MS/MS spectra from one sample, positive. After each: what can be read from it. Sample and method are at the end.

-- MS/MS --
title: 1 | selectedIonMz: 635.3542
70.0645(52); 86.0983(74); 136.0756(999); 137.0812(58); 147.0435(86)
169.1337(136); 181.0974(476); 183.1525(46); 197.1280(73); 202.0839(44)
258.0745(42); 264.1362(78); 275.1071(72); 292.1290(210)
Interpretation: Small ions: 169.1337 C9H17N2O+, 136.0756 C8H10NO+. Eluted at 5.0 min.

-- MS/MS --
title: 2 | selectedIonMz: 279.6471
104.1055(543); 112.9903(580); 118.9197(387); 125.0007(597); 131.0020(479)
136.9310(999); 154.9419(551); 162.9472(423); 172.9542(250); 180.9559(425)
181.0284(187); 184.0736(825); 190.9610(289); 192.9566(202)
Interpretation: Likely inorganic or metal-containing ion. This scan alone may not settle the call. Eluted at 6.9 min.

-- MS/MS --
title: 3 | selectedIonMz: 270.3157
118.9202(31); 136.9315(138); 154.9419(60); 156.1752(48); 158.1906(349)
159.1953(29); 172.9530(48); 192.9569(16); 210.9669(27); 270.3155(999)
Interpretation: Main product ions: 158.1906 C10H24N+, 156.1752 C10H22N+. Tentative composition C18H40N+. Class: Organonitrogen compounds. May be an in-source fragment. Eluted at 6.8 min.

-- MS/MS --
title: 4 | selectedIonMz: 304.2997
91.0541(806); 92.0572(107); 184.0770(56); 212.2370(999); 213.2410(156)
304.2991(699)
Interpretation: [M]+ of C21H38N; probably Benzododecinium, CCCCCCCCCCCC[N+](C)(C)Cc1ccccc1 or a near isomer. Class: Benzene and substituted derivatives. This scan alone may not settle the call. Eluted at 7.1 min.
Chance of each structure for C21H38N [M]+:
Benzododecinium, CCCCCCCCCCCC[N+](C)(C)Cc1ccccc1 0.90
not listed 0.10

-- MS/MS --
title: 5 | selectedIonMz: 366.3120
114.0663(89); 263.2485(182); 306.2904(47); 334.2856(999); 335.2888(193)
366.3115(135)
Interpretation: Losses from the precursor: CH4O to 334.2856. Fragment formulas: 334.2856 C20H36N3O+, 263.2485 C17H31N2+. Ion C21H40N3O2+, likely [M+H]+ of C21H39N3O2; structure open. Eluted at 7.5 min.

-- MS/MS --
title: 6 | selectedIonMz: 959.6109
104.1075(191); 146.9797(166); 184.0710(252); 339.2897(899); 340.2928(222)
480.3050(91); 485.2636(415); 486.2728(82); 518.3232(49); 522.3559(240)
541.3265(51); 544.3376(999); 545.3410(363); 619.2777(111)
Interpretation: Composition C46H93N2O14P2+; not identified further. This scan alone may not settle the call. Eluted at 7.1 min.

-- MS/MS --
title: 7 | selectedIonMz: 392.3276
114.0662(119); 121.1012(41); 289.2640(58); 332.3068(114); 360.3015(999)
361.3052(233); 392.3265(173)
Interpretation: Losses from the precursor: CH4O to 360.3015, C2H4O2 to 332.3068. Candidate ion formulas, none certain: C23H42N3O2+ 0.54. If right, neutral C23H41N3O2, [M+H]+. Assuming C23H42N3O2+: fragments: 360.3015 C22H38N3O+, 332.3068 C21H38N3+, 289.2640 C19H33N2+, 121.1012 C9H13+, 114.0662 C4H8N3O+. Eluted at 7.7 min.

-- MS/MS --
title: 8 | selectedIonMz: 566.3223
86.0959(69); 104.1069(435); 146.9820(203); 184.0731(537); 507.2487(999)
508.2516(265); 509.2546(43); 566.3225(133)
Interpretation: Losses from the precursor: C3H9N to 507.2487. Main product ions: 507.2487 C25H41NaO7P+, 146.9820 C2H5NaO4P+, 104.1069 C5H14NO+. A weak lead: LPC 20:4, C28H50NO7P, [M+Na]+. Eluted at 6.9 min.

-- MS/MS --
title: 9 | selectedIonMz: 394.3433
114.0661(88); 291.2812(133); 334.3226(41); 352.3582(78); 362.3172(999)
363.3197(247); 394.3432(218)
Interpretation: Losses from the precursor: CH4O to 362.3172. Small ions: 114.0661 C4H8N3O+. Candidate ion formulas, none certain: C23H44N3O2+ 0.15. Eluted at 8.2 min.

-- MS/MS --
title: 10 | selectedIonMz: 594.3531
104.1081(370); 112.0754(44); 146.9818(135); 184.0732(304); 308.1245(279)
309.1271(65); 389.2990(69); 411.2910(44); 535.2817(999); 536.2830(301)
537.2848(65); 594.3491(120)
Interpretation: Fragments: 146.9818 C2H5NaO4P+, 112.0754 C6H10NO+. Composition C30H54NNaO7P+; not identified further. Eluted at 7.3 min.

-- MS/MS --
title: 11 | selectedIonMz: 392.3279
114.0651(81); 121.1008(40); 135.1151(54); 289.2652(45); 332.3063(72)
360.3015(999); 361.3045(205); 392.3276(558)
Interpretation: Losses from the precursor: CH4O to 360.3015. Candidate ion formulas, none certain: C23H42N3O2+ 0.15. Eluted at 7.6 min.

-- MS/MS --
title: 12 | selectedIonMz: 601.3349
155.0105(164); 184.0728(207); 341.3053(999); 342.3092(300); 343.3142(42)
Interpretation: Likely the lipid LPI 18:0 (C27H53O12P, [M+H]+). Eluted at 7.5 min.

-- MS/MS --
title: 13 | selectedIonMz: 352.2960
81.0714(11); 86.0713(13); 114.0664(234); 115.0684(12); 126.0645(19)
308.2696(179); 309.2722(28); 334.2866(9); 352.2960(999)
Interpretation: Main product ions: 308.2696 C18H34N3O+, 114.0664 C4H8N3O+, 86.0713 C3H8N3+. Tentative composition C20H38N3O2+. Eluted at 6.9 min.

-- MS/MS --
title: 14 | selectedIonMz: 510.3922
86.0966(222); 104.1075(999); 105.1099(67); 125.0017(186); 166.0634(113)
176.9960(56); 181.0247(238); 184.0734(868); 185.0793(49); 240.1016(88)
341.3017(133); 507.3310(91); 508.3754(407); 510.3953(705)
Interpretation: Small ions: 104.1075 C5H14NO+, 86.0966 C5H12N+. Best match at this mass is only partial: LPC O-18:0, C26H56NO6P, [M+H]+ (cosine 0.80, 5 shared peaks). Eluted at 7.9 min.

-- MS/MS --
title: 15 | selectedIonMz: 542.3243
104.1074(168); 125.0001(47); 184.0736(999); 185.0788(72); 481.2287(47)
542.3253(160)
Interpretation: Likely the lipid LPC 20:5 (C28H48NO7P, [M+H]+). Eluted at 6.6 min.

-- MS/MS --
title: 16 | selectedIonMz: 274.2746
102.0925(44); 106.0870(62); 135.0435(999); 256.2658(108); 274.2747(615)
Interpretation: Composition C16H36NO2+; not identified further. Eluted at 5.9 min.

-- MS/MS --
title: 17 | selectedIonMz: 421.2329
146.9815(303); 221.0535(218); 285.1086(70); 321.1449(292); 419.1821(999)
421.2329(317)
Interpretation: Composition C18H39NaO7P+; not identified further. Eluted at 7.4 min.

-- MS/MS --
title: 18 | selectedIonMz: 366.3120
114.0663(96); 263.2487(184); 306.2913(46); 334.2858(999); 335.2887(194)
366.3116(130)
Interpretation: Losses from the precursor: CH4O to 334.2858. Main product ions: 334.2858 C20H36N3O+, 306.2913 C19H36N3+, 263.2487 C17H31N2+, 114.0663 C4H8N3O+. Ion C21H40N3O2+, likely [M+H]+ of C21H39N3O2; structure open. Eluted at 7.5 min.

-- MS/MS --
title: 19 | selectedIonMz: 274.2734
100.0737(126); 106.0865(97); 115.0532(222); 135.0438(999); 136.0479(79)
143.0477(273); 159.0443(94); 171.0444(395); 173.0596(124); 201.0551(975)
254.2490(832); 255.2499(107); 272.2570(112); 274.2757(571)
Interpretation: Composition C16H36NO2+; not identified further. This scan alone may not settle the call. Eluted at 6.0 min.

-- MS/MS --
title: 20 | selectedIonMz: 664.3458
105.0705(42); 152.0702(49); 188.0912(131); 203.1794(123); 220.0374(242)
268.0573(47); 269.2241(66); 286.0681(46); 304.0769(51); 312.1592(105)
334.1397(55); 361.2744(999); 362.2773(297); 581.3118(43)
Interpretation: Peaks explained: 361.2744 C23H37O3+, 312.1592 C19H22NO3+, 220.0374 C7H11NO5P+, 203.1794 C15H23+, 188.0912 C8H14NO4+, 152.0702 C8H10NO2+. Ion C31H55NO12P+, likely [M+H]+ of C31H54NO12P; structure open. Eluted at 6.6 min.
Chance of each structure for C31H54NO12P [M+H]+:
CCCCCC=CCC=CCC=CCC=CCCCC(=O)OC(CO)COP(=O)(O)OCCNCC1(O)OCC(O)C(O)C1O (in silico) 0.15
CCCCCC=CCC=CCC=CCC=CCCCC(=O)OCC(O)COP(=O)(O)OCCNCC1(O)OCC(O)C(O)C1O (in silico) 0.06
not listed 0.79

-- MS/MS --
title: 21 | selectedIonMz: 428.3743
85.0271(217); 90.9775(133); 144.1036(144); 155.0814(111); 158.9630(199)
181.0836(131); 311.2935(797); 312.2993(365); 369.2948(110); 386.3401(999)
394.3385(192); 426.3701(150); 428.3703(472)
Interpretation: Tentative composition C25H50NO4+. Eluted at 8.3 min.

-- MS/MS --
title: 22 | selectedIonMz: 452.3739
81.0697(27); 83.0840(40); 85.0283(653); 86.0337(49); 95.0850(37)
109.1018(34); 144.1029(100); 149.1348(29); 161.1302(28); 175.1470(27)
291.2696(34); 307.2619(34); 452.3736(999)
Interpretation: Composition C27H50NO4+; not identified further. Class: Fatty Acyls. This scan alone may not settle the call. Eluted at 7.8 min.

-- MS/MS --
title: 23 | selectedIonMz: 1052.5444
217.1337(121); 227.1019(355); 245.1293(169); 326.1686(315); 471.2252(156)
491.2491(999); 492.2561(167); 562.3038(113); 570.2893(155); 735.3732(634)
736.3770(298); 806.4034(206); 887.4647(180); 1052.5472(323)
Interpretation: Fragment formulas: 887.4647 C46H63N8O10+, 326.1686 C11H20N9O3+, 245.1293 C14H17N2O2+, 227.1019 C10H15N2O4+, 217.1337 C13H17N2O+. [M+H]+ of C55H73N9O12; a weak lead is CC(NC(=O)C(NC(=O)C(N)Cc1ccccc1)C(C)C)C(=O)N1CCCC1C(=O)NC(Cc1ccccc1)C(=O)N1CCCC1C(=O)NC(CCC(=O)O)C(=O)NC(C(=O)NC(Cc1ccccc1)C(=O)O)C(C)C or something close to it. Class: Carboxylic acids and derivatives. Eluted at 5.0 min.
Chance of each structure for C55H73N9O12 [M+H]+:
CC(NC(=O)C(NC(=O)C(N)Cc1ccccc1)C(C)C)C(=O)N1CCCC1C(=O)NC(Cc1ccccc1)C(=O)N1CCCC1C(=O)NC(CCC(=O)O)C(=O)NC(C(=O)NC(Cc1ccccc1)C(=O)O)C(C)C 0.67
not listed 0.33

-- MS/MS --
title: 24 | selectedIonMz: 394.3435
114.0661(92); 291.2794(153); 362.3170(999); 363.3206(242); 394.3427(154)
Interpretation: Losses from the precursor: CH4O to 362.3170. Candidate ion formulas, none certain: C23H44N3O2+ 0.68. If right, neutral C23H43N3O2, [M+H]+. Assuming C23H44N3O2+: assigned ions: 362.3170 C22H40N3O+, 291.2794 C19H35N2+, 114.0661 C4H8N3O+. Eluted at 8.3 min.

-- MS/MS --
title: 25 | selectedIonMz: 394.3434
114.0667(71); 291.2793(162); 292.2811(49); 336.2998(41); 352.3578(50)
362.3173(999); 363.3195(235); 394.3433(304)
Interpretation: Losses from the precursor: CH4O to 362.3173. Small ions: 114.0667 C4H8N3O+. Candidate ion formulas, none certain: C23H44N3O2+ 0.28. Eluted at 8.1 min.

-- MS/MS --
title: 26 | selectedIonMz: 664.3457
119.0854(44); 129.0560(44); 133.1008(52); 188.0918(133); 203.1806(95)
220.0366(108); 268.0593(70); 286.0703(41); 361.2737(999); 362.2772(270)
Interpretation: Fragments: 361.2737 C23H37O3+, 286.0703 C15H12NO5+, 220.0366 C7H11NO5P+, 188.0918 C8H14NO4+, 133.1008 C10H13+, 119.0854 C9H11+. Ion C31H55NO12P+, likely [M+H]+ of C31H54NO12P; structure open. Eluted at 6.6 min.
Chance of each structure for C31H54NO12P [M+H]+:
CCCCCC=CCC=CCC=CCC=CCCCC(=O)OC(CO)COP(=O)(O)OCCNCC1(O)OCC(O)C(O)C1O (in silico) 0.15
CCCCCC=CCC=CCC=CCC=CCCCC(=O)OCC(O)COP(=O)(O)OCCNCC1(O)OCC(O)C(O)C1O (in silico) 0.06
not listed 0.79

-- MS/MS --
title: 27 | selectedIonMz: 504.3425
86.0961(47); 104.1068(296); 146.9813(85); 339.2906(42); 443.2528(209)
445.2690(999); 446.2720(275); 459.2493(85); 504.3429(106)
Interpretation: Losses from the precursor: C3H9N to 445.2690. Fragments: 445.2690 C21H43NaO6P+, 146.9813 C2H5NaO4P+, 104.1068 C5H14NO+. A weak lead: LPC O-16:0, C24H52NO6P, [M+Na]+. Eluted at 7.2 min.

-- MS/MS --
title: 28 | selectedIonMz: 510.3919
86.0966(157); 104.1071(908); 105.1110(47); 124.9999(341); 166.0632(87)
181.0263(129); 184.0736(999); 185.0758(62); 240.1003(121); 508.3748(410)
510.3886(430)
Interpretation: Ion C26H57NO6P+, likely [M+H]+ of C26H56NO6P; structure open. Class: Glycerophospholipids. Eluted at 7.9 min.

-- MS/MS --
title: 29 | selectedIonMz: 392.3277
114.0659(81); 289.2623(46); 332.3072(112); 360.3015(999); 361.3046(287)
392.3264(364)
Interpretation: Losses from the precursor: CH4O to 360.3015, C2H4O2 to 332.3072. Small ions: 114.0659 C4H8N3O+. Candidate ion formulas, none certain: C23H42N3O2+ 0.44. Eluted at 7.6 min.

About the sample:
Source given for the study: food metagenome
Mass spectrometer: maXis
Study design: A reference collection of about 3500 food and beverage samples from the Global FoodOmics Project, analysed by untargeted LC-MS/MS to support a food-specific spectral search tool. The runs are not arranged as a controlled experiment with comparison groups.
Material: food and beverage
Method: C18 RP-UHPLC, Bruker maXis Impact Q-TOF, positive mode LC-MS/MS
Extract: ethanol
Data set: Global Foodomics dataset 3500
Repository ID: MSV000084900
